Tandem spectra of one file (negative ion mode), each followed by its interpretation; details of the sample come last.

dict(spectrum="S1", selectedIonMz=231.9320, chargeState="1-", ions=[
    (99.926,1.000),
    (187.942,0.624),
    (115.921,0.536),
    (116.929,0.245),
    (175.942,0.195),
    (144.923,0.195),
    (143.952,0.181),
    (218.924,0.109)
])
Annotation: Likely inorganic or metal-containing ion. Confidence 0.80. Retention time: 192 s. CE 57.

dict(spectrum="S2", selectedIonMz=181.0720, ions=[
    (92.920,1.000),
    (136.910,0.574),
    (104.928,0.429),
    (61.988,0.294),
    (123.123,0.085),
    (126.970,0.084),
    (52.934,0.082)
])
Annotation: Tentative composition C6H13O6-. Much of the strong signal is not assigned to this ion. Retention time: 200 s. CE 57.

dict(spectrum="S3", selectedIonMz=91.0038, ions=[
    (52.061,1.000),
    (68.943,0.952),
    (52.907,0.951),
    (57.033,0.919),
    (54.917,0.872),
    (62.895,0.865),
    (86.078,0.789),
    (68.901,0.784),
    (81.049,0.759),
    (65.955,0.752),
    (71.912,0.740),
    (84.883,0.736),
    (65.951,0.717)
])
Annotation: Likely inorganic or metal-containing ion. Confidence 0.65. Retention time: 211 s. CE 57.

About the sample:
Study organism: Eggerthella lenta
Acquired on: Thermo Q Exactive HF hybrid Orbitrap
Sample: strain: c; arg group: HR; chromatography: HILIC; ACQUITY UPLC BEH Amide (150 x 2.1mm,1.7um); sample: HR_c_TP4i_3; time: 56; material: Bacterial culture supernatant
Study: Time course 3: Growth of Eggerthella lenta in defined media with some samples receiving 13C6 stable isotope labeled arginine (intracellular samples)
